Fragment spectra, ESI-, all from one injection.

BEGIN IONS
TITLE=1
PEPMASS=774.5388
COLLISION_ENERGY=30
283.242 1 C21H31-
301.221 1
327.229 6
464.316 5
774.546 100 C45H77NO7P- precursor
END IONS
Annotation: Ion C45H77NO7P-, likely [M-H]- of C45H78NO7P; structure open. Class: Glycerophospholipids. This scan alone may not settle the call. RT 136 s.

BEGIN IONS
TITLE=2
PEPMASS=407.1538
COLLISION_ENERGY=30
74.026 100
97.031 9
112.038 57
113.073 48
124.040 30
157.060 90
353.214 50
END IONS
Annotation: By mass alone: 113.073 C5H9N2O-, 97.031 C5H5O2-, 74.026 C2H4NO2-. RT 136 s.

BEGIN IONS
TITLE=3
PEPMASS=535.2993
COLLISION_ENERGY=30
152.994 3 C3H6O5P-
227.033 2
306.291 2
307.262 72 C20H35O2-
443.256 2
535.300 100 C26H48O9P- precursor
END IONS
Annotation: A weak lead: LPG 20:2, C26H49O9P, [M-H]-. RT 136 s.

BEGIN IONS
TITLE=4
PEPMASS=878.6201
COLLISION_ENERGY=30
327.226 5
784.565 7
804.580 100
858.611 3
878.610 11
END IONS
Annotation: Best ion formula, uncertain: C50H89NO9P-. Much of the strong signal is not assigned to this ion. RT 136 s.

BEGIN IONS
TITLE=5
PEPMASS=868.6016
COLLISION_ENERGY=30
780.587 11 C45H83NO7P- (C3H4O3 lost)
794.568 100 C45H81NO8P- (C3H6O2 lost)
868.599 10 C48H87NO10P- precursor
END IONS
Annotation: Best ion formula, uncertain: C48H87NO10P-. Class: Glycerophospholipids. RT 137 s.

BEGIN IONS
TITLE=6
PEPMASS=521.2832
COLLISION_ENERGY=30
152.994 14 C3H6O5P-
227.027 2
227.039 3
245.033 2
293.249 94 C19H33O2-
521.286 100 C25H46O9P- precursor
END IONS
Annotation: Ion C25H46O9P-, likely [M-H]- of C25H47O9P; structure open. Class: Glycerophospholipids. RT 138 s.

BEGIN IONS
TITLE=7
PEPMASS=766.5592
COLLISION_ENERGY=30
259.247 1
302.230 1 C16H32NO4-
303.229 11 C20H31O2-
317.237 1
331.258 1
480.309 2
500.263 1
764.570 1
766.548 100 C41H82ClNO7P- precursor
END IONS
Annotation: A weak lead: PE O-36:1, C41H82NO7P, [M+Cl]-. This ion alone may not settle the call. RT 139 s.

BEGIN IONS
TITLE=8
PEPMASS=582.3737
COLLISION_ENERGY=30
283.261 25 C18H35O2-
508.343 100
508.373 3
END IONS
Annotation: Probably LPC 18:0, C26H54NO7P, as [M+CH3COO]-. RT 139 s.

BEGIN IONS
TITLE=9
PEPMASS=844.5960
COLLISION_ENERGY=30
723.487 3
724.517 6 C37H75NO10P-
764.519 5 C43H75NO8P- (C3H12O2 lost)
767.533 2
769.556 3
770.561 100 C43H81NO8P- (C3H6O2 lost)
770.619 5
782.585 5
784.572 4
794.560 5 C45H81NO8P- (CH6O2 lost)
844.601 29 C46H87NO10P- precursor
END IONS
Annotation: Ion C46H87NO10P-, likely [M+CH3COO]- of C44H84NO8P; structure open. This scan alone may not settle the call. RT 140 s.

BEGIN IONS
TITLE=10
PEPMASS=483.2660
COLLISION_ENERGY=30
152.997 12 C3H6O5P-
227.032 6 C6H12O7P-
246.047 3
255.231 100 C16H31O2-
255.260 3
465.275 3
483.267 36 C22H44O9P- precursor
END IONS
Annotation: A weak lead: LPG 16:0, C22H45O9P, [M-H]-. RT 140 s.

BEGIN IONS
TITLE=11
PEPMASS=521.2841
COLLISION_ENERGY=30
152.998 8
171.008 2
227.033 6
293.245 93 C19H33O2-
521.284 100 C25H46O9P- precursor
END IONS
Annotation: Ion C25H46O9P-, likely [M-H]- of C25H47O9P; structure open. Class: Glycerophospholipids. RT 141 s.

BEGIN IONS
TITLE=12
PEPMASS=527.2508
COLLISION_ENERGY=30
225.008 2 C6H9O7S-
299.042 1 C9H15O9S-
331.262 6 C22H35O2-
373.108 1
464.295 1
483.304 1
527.251 100 C23H43O11S- precursor
END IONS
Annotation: Probably SQMG 14:0, C23H44O11S, as [M-H]-. RT 141 s.

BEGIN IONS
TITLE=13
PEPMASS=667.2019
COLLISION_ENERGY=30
503.170 3
505.177 3
531.166 100
563.189 7 C31H31O10-
575.155 4 C31H27O11- (C3H8O3 lost)
607.183 62 C32H31O12- (C2H4O2 lost)
END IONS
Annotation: Best ion formula, uncertain: C34H35O14-. RT 141 s.

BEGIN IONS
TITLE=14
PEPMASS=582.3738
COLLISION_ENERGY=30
283.263 27 C18H35O2-
508.336 100 C25H51NO7P- (C3H6O2 lost)
523.292 6
END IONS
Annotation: Probably LPC 18:0, C26H54NO7P, as [M+CH3COO]-. RT 142 s.

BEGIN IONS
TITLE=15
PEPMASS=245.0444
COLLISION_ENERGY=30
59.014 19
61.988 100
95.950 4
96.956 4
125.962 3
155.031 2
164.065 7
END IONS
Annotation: By mass alone: 59.014 C2H3O2-. Ranked ion formulas (unconfirmed): C8H10ClN4O3- 0.13. RT 143 s.

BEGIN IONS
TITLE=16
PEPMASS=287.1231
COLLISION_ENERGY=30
61.988 40
99.021 51 C3H3N2O2-
128.065 35
130.084 70
131.068 12
153.019 63 C7H5O4-
156.033 38
169.096 100 C8H13N2O2-
END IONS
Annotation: Best ion formula, uncertain: C12H19N2O6-. Class: Carboxylic acids and derivatives. This scan alone may not settle the call. RT 144 s.

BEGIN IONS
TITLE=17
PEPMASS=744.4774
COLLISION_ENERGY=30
255.225 4
281.254 5
293.169 10
325.200 31
418.264 2
436.280 11 C21H43NO6P-
680.968 16
744.488 100 C39H71NO10P- precursor
END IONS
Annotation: Best ion formula, uncertain: C39H71NO10P-. This scan alone may not settle the call. RT 144 s.
Ranked candidates for C39H72NO10P [M-H]-: CCCCCCCCCCCCCCC=COC(COC(=O)CC=CCC1C(O)CC(O)C1C=CC(O)CCCCC)COP(=O)(O)OCCN (27%) | CCCCCCCCCCCCCCC=COCC(COP(=O)(O)OCCN)OC(=O)CC=CCC1C(O)CC(O)C1C=CC(O)CCCCC (6%) | not listed (67%)

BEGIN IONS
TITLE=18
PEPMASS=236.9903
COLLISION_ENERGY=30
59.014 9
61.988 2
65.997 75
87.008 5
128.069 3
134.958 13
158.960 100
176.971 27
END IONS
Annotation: Likely inorganic or metal-containing ion. This scan alone may not settle the call. The spectrum may be mixed. RT 144 s.

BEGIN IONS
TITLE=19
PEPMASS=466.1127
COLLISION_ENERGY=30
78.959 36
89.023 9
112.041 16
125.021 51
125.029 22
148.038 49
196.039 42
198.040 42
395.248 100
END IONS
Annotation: By mass alone: 112.041 C5H6NO2-, 89.023 C3H5O3-. The spectrum may be mixed. RT 145 s.

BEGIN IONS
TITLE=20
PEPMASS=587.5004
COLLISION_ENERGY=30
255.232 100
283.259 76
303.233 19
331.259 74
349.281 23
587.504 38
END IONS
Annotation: Best ion formula, uncertain: C38H67O4-. This scan alone may not settle the call. Much of the strong signal is not assigned to this ion. RT 145 s.

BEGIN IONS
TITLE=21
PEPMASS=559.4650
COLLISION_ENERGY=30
61.992 4
152.997 3
253.098 6
255.231 72 C16H31O2-
275.209 10
303.221 22
303.240 4
321.242 9 C20H33O3-
323.184 4
323.196 2
331.267 100 C22H35O2-
469.295 4
509.328 8
509.346 19
END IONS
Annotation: Ion C36H63O4-, likely [M-H]- of C36H64O4; structure open. This scan alone may not settle the call. The spectrum may be mixed. RT 145 s.
Ranked candidates for C36H64O4 [M-H]-: 10-hexadecanoyloxyicosa-11,14,17-trienoic acid, CCC=CCC=CCC=CC(CCCCCCCCC(=O)O)OC(=O)CCCCCCCCCCCCCCC (20%) | CCCCCCCCCCCCCCCC(=O)OCC1(C)CCCC2(C)C(CCC(C)CC(=O)O)C(C)=CCC12 (in silico) (3%) | not listed (77%)

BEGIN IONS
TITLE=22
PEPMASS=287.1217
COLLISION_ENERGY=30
128.071 57 C6H10NO2-
130.087 100 C6H12NO2-
156.031 47 C6H6NO4-
169.097 98 C8H13N2O2-
END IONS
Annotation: Best ion formula, uncertain: C12H19N2O6-. Class: Carboxylic acids and derivatives. This scan alone may not settle the call. RT 147 s.

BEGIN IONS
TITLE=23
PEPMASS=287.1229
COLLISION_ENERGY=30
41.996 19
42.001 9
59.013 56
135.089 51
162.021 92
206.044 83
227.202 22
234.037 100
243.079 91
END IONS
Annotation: Best ion formula, uncertain: C12H19N2O6-. This scan alone may not settle the call. Much of the strong signal is not assigned to this ion. RT 148 s.

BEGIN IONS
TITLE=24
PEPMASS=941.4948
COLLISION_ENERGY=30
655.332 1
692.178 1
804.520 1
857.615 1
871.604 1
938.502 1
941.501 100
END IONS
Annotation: Best ion formula, uncertain: C49H79ClO13P-. This ion alone may not settle the call. RT 150 s.

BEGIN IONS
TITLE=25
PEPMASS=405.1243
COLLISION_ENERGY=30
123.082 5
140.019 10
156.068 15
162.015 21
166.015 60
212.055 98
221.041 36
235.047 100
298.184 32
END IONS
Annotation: Ranked ion formulas (unconfirmed): C14H21N4O10- 0.19. RT 153 s.

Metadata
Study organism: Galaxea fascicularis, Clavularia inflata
MS platform: ABI Sciex 6600 TripleTOF
Preparation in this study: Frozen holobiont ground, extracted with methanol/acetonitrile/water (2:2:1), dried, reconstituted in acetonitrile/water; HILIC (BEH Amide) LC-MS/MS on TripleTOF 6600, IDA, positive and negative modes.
Time: 72 h
Material: whole coral holobiont
Method: HILIC, negative mode
Treatment: control (27 °C)
This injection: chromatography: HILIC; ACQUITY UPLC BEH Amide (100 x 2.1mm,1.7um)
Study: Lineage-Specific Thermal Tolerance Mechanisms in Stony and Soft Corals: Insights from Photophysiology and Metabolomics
